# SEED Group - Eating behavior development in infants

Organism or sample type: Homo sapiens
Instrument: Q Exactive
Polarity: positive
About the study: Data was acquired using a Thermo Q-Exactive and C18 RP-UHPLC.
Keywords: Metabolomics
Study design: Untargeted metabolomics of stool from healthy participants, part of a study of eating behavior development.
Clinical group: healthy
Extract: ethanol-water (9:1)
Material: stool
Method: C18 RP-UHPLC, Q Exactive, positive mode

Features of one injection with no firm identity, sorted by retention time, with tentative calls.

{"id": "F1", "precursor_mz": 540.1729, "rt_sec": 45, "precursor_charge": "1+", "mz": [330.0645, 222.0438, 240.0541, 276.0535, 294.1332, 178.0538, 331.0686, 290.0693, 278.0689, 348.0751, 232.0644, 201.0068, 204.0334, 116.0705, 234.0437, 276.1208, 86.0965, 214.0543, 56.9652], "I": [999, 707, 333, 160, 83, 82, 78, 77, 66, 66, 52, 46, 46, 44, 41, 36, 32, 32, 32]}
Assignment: Ranked ion formulas (unconfirmed): C21H34NO13S+, score 0.09.

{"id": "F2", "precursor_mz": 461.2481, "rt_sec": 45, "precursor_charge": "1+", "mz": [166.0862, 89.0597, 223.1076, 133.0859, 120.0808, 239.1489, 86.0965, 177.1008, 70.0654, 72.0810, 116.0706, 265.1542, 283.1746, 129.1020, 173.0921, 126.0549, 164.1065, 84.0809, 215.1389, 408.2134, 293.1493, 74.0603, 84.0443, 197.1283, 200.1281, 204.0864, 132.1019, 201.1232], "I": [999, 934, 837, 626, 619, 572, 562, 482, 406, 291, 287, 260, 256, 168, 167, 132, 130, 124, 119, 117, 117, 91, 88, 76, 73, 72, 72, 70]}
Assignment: Small ions: 173.0921 C7H13N2O3+, 132.1019 C6H14NO2+, 126.0549 C6H8NO2+, 120.0808 C8H10N+, 116.0706 C5H10NO2+, 89.0597 C4H9O2+, 86.0965 C5H12N+, 84.0809 C5H10N+, 84.0443 C4H6NO+, 74.0603 C3H8NO+, 72.0810 C4H10N+, 70.0654 C4H8N+. Ranked ion formulas (unconfirmed): C21H37N2O9+, score 0.46.

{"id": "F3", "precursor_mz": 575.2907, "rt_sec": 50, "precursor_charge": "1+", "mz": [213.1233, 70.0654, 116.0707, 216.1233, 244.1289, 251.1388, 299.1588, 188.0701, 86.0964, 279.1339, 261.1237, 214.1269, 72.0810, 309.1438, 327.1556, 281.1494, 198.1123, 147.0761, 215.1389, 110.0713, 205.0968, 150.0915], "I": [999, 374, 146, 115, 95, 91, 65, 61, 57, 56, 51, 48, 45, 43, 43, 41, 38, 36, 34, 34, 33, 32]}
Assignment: Small ions: 116.0707 C5H10NO2+, 86.0964 C5H12N+, 70.0654 C4H8N+.

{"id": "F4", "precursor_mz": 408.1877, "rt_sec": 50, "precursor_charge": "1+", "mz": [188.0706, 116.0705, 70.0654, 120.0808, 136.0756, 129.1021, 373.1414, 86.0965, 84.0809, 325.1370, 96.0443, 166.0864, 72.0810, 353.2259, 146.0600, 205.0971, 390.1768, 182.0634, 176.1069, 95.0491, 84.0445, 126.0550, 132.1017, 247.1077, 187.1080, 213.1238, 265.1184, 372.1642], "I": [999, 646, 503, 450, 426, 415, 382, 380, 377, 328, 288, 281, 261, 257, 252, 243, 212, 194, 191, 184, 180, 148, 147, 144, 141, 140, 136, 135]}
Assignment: Neutral losses: H2O to 390.1768. Ranked ion formulas (unconfirmed): C18H26N5O6+, score 0.58; C21H25F3N3O2+, score 0.29. Top candidate: [M+H]+ of C18H25N5O6. Under C18H26N5O6+: fragment formulas: 390.1768 C18H24N5O5+, 265.1184 C13H17N2O4+, 247.1077 C13H15N2O3+, 213.1238 C10H17N2O3+, 205.0971 C11H13N2O2+, 188.0706 C11H10NO2+, 187.1080 C8H15N2O3+, 176.1069 C11H14NO+, 166.0864 C9H12NO2+, 146.0600 C9H8NO+, 136.0756 C8H10NO+, 132.1017 C6H14NO2+, 129.1021 C6H13N2O+, 126.0550 C6H8NO2+, 120.0808 C8H10N+, 116.0705 C5H10NO2+, 96.0443 C5H6NO+, 95.0491 C6H7O+, 86.0965 C5H12N+, 84.0809 C5H10N+, 84.0445 C4H6NO+, 72.0810 C4H10N+, 70.0654 C4H8N+.

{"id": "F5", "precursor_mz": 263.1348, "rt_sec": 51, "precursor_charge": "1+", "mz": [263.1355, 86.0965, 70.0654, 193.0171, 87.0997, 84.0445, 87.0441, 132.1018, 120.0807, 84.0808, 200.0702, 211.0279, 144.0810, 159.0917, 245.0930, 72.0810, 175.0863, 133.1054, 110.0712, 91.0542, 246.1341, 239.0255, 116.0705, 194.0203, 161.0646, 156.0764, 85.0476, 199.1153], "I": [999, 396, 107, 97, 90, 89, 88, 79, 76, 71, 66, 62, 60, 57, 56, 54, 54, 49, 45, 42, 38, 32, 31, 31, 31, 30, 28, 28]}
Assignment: Ranked ion formulas (unconfirmed): C9H19N4O5+, score 0.56. Top candidate: [M+H]+ of C9H18N4O5. Under C9H19N4O5+: assigned ions: 156.0764 C6H10N3O2+, 132.1018 C6H14NO2+, 120.0807 C8H10N+, 116.0705 C5H10NO2+, 110.0712 C5H8N3+, 91.0542 C7H7+, 87.0441 C4H7O2+, 86.0965 C5H12N+, 84.0808 C5H10N+, 84.0445 C4H6NO+, 72.0810 C4H10N+, 70.0654 C4H8N+.

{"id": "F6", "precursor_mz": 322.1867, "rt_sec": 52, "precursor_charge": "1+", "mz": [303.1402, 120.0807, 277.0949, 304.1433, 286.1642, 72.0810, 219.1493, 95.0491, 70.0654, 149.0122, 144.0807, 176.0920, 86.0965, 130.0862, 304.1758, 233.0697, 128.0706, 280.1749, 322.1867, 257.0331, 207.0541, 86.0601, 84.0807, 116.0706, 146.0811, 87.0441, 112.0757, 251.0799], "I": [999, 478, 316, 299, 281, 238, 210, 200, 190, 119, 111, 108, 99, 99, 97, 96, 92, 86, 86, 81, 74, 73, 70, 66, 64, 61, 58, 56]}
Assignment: Tentative composition C15H24N5O3+. This ion alone may not settle the call.

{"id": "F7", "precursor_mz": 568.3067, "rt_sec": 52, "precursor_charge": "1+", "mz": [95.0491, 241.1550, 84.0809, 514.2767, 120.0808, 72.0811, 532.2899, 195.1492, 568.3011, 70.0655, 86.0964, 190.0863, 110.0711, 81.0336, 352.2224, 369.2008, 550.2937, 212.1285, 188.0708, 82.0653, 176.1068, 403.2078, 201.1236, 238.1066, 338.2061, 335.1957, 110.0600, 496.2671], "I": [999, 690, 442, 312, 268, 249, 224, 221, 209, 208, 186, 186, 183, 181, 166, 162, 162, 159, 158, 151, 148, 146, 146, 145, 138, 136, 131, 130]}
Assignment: Neutral losses: 3 H2O to 514.2767. Small ions: 120.0808 C8H10N+, 110.0711 C5H8N3+, 110.0600 C6H8NO+, 95.0491 C6H7O+, 86.0964 C5H12N+, 84.0809 C5H10N+, 82.0653 C5H8N+, 81.0336 C5H5O+, 72.0811 C4H10N+, 70.0655 C4H8N+.

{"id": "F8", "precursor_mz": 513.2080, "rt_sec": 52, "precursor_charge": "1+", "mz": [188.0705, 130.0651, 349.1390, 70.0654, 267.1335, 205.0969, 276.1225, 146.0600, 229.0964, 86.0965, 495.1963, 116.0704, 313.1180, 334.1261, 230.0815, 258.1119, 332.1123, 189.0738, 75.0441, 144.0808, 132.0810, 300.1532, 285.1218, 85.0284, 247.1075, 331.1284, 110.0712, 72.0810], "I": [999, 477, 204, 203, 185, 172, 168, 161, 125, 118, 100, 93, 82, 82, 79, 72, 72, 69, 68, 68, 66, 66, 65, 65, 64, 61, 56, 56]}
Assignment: Neutral losses: H2O to 495.1963. Ranked ion formulas (unconfirmed): C23H33N2O11+, score 0.58. Top candidate: [M+H]+ of C23H32N2O11. Under C23H33N2O11+: peaks explained: 495.1963 C23H31N2O10+, 349.1390 C17H21N2O6+, 332.1123 C17H18NO6+, 331.1284 C17H19N2O5+, 276.1225 C15H18NO4+, 267.1335 C13H19N2O4+, 258.1119 C15H16NO3+, 247.1075 C13H15N2O3+, 230.0815 C13H12NO3+, 229.0964 C13H13N2O2+, 205.0969 C11H13N2O2+, 188.0705 C11H10NO2+, 146.0600 C9H8NO+, 144.0808 C10H10N+, 132.0810 C9H10N+, 130.0651 C9H8N+, 116.0704 C5H10NO2+, 86.0965 C5H12N+, 85.0284 C4H5O2+, 75.0441 C3H7O2+, 72.0810 C4H10N+, 70.0654 C4H8N+.

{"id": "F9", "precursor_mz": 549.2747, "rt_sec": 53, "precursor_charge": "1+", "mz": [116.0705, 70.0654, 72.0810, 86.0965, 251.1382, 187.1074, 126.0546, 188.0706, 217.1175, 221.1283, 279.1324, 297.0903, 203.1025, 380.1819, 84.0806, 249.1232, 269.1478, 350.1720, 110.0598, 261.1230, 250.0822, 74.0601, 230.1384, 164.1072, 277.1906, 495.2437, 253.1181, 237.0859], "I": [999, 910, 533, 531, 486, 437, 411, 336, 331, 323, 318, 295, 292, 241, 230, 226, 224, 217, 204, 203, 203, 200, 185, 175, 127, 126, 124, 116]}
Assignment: Neutral losses: 3 H2O to 495.2437. Small ions: 164.1072 C10H14NO+, 116.0705 C5H10NO2+, 86.0965 C5H12N+, 84.0806 C5H10N+, 74.0601 C3H8NO+, 72.0810 C4H10N+, 70.0654 C4H8N+.

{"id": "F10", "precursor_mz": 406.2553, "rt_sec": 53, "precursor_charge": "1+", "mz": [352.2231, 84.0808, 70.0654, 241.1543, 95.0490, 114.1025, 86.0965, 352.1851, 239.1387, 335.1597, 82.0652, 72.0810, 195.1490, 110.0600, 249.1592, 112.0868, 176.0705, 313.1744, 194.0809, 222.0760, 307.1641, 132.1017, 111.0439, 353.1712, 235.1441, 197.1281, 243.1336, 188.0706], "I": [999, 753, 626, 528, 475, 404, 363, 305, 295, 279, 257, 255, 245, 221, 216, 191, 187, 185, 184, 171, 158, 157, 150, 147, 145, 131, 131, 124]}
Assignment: Neutral losses: 3 H2O to 352.2231. Small ions: 114.1025 C5H12N3+, 112.0868 C5H10N3+, 111.0439 C6H7O2+, 110.0600 C6H8NO+, 95.0490 C6H7O+, 86.0965 C5H12N+, 84.0808 C5H10N+, 82.0652 C5H8N+, 72.0810 C4H10N+, 70.0654 C4H8N+.

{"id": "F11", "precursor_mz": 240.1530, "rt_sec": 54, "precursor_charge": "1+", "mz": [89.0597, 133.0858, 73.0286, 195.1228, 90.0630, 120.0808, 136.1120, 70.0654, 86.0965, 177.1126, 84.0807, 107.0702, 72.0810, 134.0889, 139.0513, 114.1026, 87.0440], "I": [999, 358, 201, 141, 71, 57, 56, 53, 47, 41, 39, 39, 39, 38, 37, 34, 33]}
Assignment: [M+H]+ of C10H22O6; best candidate, uncertain: pentaethylene glycol, OCCOCCOCCOCCOCCO. The selected precursor is its M+1 isotope peak. (p = 0.52)

{"id": "F12", "precursor_mz": 219.1347, "rt_sec": 55, "precursor_charge": "1+", "mz": [86.0965, 120.0807, 60.0448, 132.1018, 149.0121, 87.0441, 173.1281, 74.0602, 82.0652, 84.0808, 72.0810, 70.0654, 56.9652, 156.0768, 110.0712, 156.1020, 131.0014, 172.1332, 200.1281, 136.0757, 219.1342, 191.0227, 146.0601, 129.1022, 128.1070, 102.0549, 118.0863, 83.0492], "I": [999, 857, 732, 599, 516, 499, 421, 394, 355, 342, 331, 330, 264, 257, 256, 238, 189, 186, 181, 167, 150, 143, 137, 130, 118, 106, 106, 98], "assignment": ["C5H12N+", "C8H10N+", "C2H6NO+", "C6H14NO2+", "", "C4H7O2+", "C8H17N2O2+", "C3H8NO+", "C5H8N+", "C5H10N+", "C4H10N+", "C4H8N+", "", "", "", "C8H14NO2+", "", "", "", "C8H10NO+", "C9H19N2O4+ precursor", "", "", "C6H13N2O+", "C7H14NO+", "C4H8NO2+", "C5H12NO2+", "C5H7O+"]}
Assignment: Ion C9H19N2O4+, likely [M+H]+ of C9H18N2O4; structure open. Class: Carboxylic acids and derivatives. (p = 0.74).
Chance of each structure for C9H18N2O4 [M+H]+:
- Serylleucine, CC(C)CC(NC(=O)C(N)CO)C(=O)O (0.22)
- Ser-Ile, CCC(C)C(NC(=O)C(N)CO)C(=O)O (0.06)
- something else (0.72)

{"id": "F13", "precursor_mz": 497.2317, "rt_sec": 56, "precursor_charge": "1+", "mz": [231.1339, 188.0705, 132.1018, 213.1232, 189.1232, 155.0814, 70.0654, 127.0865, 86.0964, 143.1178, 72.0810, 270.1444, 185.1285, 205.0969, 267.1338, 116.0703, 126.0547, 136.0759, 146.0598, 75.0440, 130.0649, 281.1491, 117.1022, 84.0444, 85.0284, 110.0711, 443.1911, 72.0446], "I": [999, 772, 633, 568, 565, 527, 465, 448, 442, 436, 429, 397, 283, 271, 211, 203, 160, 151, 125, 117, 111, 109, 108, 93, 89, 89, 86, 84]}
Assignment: Small ions: 155.0814 C7H11N2O2+, 143.1178 C7H15N2O+, 136.0759 C8H10NO+, 132.1018 C6H14NO2+, 130.0649 C9H8N+, 127.0865 C6H11N2O+, 117.1022 C5H13N2O+, 116.0703 C5H10NO2+, 110.0711 C5H8N3+, 86.0964 C5H12N+, 85.0284 C4H5O2+, 84.0444 C4H6NO+, 75.0440 C3H7O2+, 72.0810 C4H10N+, 72.0446 C3H6NO+, 70.0654 C4H8N+. Ranked ion formulas (unconfirmed): C24H37N2O7S+, score 0.38.

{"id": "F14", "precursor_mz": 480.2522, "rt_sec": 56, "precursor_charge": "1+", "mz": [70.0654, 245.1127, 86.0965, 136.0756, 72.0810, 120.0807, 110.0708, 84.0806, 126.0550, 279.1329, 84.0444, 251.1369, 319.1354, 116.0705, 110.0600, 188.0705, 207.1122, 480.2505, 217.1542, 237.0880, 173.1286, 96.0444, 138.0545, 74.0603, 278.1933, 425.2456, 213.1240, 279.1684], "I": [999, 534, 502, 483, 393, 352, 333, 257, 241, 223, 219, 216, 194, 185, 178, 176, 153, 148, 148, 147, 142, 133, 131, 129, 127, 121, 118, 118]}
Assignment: Small ions: 173.1286 C8H17N2O2+, 136.0756 C8H10NO+, 126.0550 C6H8NO2+, 120.0807 C8H10N+, 116.0705 C5H10NO2+, 110.0708 C5H8N3+, 110.0600 C6H8NO+, 96.0444 C5H6NO+, 86.0965 C5H12N+, 84.0806 C5H10N+, 84.0444 C4H6NO+, 74.0603 C3H8NO+, 72.0810 C4H10N+, 70.0654 C4H8N+. Ranked ion formulas (unconfirmed): C24H38N3O5S+, score 0.10.

{"id": "F15", "precursor_mz": 402.2333, "rt_sec": 58, "precursor_charge": "1+", "mz": [70.0654, 72.0810, 86.0965, 186.0873, 187.1075, 231.0975, 116.0706, 75.0555, 169.0608, 173.0922, 142.1226, 143.1178, 201.1232, 217.1547, 128.1069, 213.0723, 156.0767, 171.1128, 129.1021, 201.0070, 217.1192, 84.0808, 187.0716, 84.0445, 285.1553, 133.0605, 129.0657, 229.1178], "I": [999, 900, 522, 432, 342, 327, 262, 224, 221, 189, 174, 173, 147, 132, 129, 121, 110, 108, 108, 101, 101, 88, 86, 85, 82, 77, 77, 71], "assignment": ["C4H8N+", "C4H10N+", "C5H12N+", "C7H12N3O3+", "C8H15N2O3+", "C9H15N2O5+", "C5H10NO2+", "C2H7N2O+", "C7H9N2O3+", "C7H13N2O3+", "C8H16NO+", "C7H15N2O+", "C9H17N2O3+", "C10H21N2O3+", "C7H14NO+", "", "C6H10N3O2+", "C8H15N2O2+", "C6H13N2O+", "", "C9H17N2O4+", "C5H10N+", "C7H11N2O4+", "C4H6NO+", "C12H21N4O4+", "C4H9N2O3+", "C5H9N2O2+", "C10H17N2O4+"]}
Assignment: Tentative composition C17H32N5O6+. This scan alone may not settle the call. (p = 0.69)
